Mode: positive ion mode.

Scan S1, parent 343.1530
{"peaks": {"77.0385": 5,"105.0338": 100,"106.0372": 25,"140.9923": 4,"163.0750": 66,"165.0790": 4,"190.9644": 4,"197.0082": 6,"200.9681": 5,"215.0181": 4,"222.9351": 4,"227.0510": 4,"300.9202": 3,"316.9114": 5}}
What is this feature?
[M+H]+ of C20H22O5; best candidate, uncertain: Di(propylene glycol) dibenzoate, CC(COCC(C)OC(=O)c1ccccc1)OC(=O)c1ccccc1. A better scan would help confirm this. Observed at 68 s.
Peak assignments: 163.0750 C10H11O2+; 105.0338 C7H5O+; 77.0385 C6H5+
Chance of each structure for C20H22O5 [M+H]+: Di(propylene glycol) dibenzoate, CC(COCC(C)OC(=O)c1ccccc1)OC(=O)c1ccccc1, p=0.53; 2-(2-benzoyloxypropoxy)propyl benzoate, CC(COC(=O)c1ccccc1)OCC(C)OC(=O)c1ccccc1, p=0.13; 3-(2-benzoyloxypropoxy)propyl benzoate, CC(COCCCOC(=O)c1ccccc1)OC(=O)c1ccccc1, p=0.10; none of these, p=0.24

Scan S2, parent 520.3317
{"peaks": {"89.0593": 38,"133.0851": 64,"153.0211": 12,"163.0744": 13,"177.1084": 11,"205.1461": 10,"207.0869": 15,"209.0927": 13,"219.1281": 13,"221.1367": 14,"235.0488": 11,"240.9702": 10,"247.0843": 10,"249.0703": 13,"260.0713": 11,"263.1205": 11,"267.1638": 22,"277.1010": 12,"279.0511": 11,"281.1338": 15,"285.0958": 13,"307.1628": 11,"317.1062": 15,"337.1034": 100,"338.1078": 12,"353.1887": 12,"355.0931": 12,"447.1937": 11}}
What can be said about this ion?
Ion formula probably C22H50NO12+. Observed at 206 s.

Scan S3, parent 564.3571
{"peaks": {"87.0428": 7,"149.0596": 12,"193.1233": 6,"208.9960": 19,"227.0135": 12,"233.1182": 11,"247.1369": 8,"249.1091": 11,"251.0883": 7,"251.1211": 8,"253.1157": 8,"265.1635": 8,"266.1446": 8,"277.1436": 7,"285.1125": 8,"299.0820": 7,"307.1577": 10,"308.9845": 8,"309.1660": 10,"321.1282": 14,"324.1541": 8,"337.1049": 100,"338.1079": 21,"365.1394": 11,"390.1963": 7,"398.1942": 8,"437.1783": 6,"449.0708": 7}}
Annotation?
Ion formula probably C24H54NO13+. A better scan would help confirm this. Some main peaks are unassigned, so the spectrum may be mixed. Observed at 204 s.

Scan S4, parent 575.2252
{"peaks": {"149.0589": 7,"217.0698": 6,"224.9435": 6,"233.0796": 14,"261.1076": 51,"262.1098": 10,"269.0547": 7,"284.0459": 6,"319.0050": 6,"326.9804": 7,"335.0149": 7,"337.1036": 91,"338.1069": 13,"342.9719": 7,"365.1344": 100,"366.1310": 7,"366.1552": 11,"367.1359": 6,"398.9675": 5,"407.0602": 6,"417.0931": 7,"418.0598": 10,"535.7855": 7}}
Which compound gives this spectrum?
Ion C31H36NaO9+, likely [M+Na]+ of C31H36O9; structure open. Observed at 135 s.
Peak assignments: 417.0931 C22H18NaO7+; 365.1344 C20H22NaO5+; 337.1036 C18H18NaO5+; 319.0050 C12H8NaO9+; 261.1076 C13H18NaO4+; 233.0796 C13H13O4+; 217.0698 C9H13O6+; 149.0589 C9H9O2+

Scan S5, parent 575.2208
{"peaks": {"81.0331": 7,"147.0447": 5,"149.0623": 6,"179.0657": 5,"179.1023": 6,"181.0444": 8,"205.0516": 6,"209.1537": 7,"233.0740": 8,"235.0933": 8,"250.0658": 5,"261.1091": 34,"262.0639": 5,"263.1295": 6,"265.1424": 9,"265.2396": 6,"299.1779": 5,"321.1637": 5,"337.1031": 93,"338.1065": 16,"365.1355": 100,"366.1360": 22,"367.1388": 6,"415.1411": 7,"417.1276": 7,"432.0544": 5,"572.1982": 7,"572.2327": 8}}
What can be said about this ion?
Ion C31H36NaO9+, likely [M+Na]+ of C31H36O9; structure open. Observed at 200 s.
Peak assignments: 417.1276 C23H22NaO6+; 337.1031 C18H18NaO5+; 321.1637 C25H21+; 299.1779 C23H23+; 265.1424 C15H21O4+; 261.1091 C13H18NaO4+; 235.0933 C11H16NaO4+; 209.1537 C13H21O2+; 81.0331 C5H5O+

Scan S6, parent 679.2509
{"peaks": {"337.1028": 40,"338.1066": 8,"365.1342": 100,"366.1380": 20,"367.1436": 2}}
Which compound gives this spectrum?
Formula candidates: C26H44N2NaO17+, score 0.12. Observed at 38 s.

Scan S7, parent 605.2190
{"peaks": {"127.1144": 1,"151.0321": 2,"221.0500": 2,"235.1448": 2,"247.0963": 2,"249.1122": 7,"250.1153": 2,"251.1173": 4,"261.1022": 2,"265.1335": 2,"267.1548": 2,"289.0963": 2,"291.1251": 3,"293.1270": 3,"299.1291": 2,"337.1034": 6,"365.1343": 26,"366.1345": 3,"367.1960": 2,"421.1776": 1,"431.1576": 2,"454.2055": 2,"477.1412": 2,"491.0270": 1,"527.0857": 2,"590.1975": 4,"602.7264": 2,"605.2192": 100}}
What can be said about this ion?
[M+Na]+ of C28H38O13; a weak lead is Lyoniresinol 9'-glucoside, COc1cc(C2c3c(cc(OC)c(O)c3OC)CC(CO)C2COC2OC(CO)C(O)C(O)C2O)cc(OC)c1O or something close to it. A better scan would help confirm this. Observed at 208 s.
Peak assignments: 605.2192 C28H38NaO13+ precursor; 590.1975 C27H35NaO13+•; 367.1960 C16H31O9+; 365.1343 C20H22NaO5+; 337.1034 C18H18NaO5+; 267.1548 C13H24NaO4+; 249.1122 C14H17O4+; 247.0963 C14H15O4+
Chance of each structure for C28H38O13 [M+Na]+: Lyoniresinol 9'-glucoside, COc1cc(C2c3c(cc(OC)c(O)c3OC)CC(CO)C2COC2OC(CO)C(O)C(O)C2O)cc(OC)c1O, p=0.57; none of these, p=0.43

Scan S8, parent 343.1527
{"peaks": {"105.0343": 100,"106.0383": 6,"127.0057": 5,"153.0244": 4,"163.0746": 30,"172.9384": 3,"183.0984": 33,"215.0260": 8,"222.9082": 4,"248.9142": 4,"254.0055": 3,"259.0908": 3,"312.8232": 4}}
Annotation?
Composition C20H23O5+; not identified further. A better scan would help confirm this. Observed at 132 s.

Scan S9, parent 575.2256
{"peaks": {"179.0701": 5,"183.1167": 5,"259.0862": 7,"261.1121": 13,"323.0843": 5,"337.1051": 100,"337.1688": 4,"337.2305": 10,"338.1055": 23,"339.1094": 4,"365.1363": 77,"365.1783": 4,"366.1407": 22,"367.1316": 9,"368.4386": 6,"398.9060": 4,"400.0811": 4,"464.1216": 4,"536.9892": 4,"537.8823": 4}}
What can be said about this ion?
Ion C31H36NaO9+, likely [M+Na]+ of C31H36O9; structure open. A better scan would help confirm this. Observed at 73 s.
Peak assignments: 261.1121 C15H17O4+; 183.1167 C14H15+; 179.0701 C10H11O3+

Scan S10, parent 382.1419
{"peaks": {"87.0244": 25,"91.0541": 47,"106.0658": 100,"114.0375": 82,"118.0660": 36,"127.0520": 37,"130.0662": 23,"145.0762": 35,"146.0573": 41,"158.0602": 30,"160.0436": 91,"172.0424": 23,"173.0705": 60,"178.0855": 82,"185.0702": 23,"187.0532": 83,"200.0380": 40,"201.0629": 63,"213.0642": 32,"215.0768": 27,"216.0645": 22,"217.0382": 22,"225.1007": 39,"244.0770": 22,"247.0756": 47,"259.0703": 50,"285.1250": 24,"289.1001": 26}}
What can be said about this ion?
Ion formula probably C17H24N3O5S+. A better scan would help confirm this. Observed at 208 s.
Peak assignments: 289.1001 C15H17N2O2S+; 285.1250 C13H21N2O3S+; 259.0703 C13H11N2O4+; 247.0756 C12H13N3OS+•; 225.1007 C14H13N2O+; 215.0768 C13H13NS+•; 213.0642 C12H9N2O2+; 201.0629 C8H11NO5+•; 200.0380 C8H10NO3S+; 185.0702 C11H9N2O+; 178.0855 C10H12NO2+; 173.0705 C10H9N2O+; 172.0424 C7H10NO2S+; 158.0602 C10H8NO+; 145.0762 C9H9N2+; 114.0375 C5H8NS+; 106.0658 C7H8N+; 91.0541 C7H7+

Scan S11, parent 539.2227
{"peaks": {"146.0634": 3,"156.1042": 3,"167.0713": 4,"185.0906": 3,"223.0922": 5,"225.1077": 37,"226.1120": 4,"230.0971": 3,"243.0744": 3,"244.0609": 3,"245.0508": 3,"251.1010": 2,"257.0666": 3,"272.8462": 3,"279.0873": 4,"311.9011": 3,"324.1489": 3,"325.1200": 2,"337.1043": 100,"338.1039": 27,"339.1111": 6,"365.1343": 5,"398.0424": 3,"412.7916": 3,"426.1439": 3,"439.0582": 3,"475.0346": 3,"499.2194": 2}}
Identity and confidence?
Ion formula probably C28H36NaO9+. A better scan would help confirm this. Observed at 170 s.
Peak assignments: 365.1343 C20H22NaO5+; 223.0922 C10H16NaO4+

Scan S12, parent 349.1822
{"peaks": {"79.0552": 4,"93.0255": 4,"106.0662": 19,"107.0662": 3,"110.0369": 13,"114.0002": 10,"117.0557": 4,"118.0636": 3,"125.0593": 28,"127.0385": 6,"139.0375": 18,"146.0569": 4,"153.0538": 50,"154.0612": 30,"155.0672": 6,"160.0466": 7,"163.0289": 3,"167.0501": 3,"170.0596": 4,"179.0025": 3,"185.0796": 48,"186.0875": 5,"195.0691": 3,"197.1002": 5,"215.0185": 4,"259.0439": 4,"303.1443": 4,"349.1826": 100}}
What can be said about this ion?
[M+Na]+ of C14H30O8; best candidate, uncertain: heptaethylene glycol, OCCOCCOCCOCCOCCOCCOCCO. Another ion of the same compound would help confirm this. Observed at 182 s.
Peak assignments: 349.1826 C14H30NaO8+ precursor; 185.0796 C9H13O4+; 154.0612 C8H10O3+•; 153.0538 C8H9O3+; 127.0385 C6H7O3+; 125.0593 C7H9O2+; 110.0369 C6H6O2+•

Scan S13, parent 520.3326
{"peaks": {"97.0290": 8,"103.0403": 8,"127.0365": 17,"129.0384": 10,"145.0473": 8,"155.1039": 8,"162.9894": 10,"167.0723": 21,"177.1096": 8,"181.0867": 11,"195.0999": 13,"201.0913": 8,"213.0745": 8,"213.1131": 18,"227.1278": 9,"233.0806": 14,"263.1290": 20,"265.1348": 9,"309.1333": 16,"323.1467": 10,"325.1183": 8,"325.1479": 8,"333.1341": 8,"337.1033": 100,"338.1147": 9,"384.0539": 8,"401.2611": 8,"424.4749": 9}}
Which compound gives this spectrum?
Ion formula probably C22H50NO12+. A better scan would help confirm this. Some main peaks are unassigned, so the spectrum may be mixed. Observed at 199 s.

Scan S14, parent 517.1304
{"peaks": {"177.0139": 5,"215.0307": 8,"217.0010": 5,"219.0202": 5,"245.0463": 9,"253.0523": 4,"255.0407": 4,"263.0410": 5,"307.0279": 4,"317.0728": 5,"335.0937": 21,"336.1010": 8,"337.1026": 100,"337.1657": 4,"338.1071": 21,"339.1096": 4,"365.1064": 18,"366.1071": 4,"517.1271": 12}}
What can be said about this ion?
Formula candidates: C19H26N4O11P+, score 0.08. Observed at 17 s.

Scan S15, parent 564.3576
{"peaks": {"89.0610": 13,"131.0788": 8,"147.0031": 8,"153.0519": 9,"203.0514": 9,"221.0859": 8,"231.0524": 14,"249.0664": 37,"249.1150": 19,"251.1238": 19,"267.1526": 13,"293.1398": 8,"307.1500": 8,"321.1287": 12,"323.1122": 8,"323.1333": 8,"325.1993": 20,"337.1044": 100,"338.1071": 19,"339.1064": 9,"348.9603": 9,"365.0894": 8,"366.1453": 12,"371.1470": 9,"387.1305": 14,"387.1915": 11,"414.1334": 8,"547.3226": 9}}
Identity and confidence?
Ion formula probably C24H54NO13+. A better scan would help confirm this. Some main peaks are unassigned, so the spectrum may be mixed. Observed at 208 s.

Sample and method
Organism or sample type: Homo sapiens
Acquired on: maXis
Study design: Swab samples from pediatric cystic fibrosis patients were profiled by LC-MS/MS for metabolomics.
Method: maXis LC-MS/MS
Clinical group: pediatric cystic fibrosis
Study: Pediatric CF samples
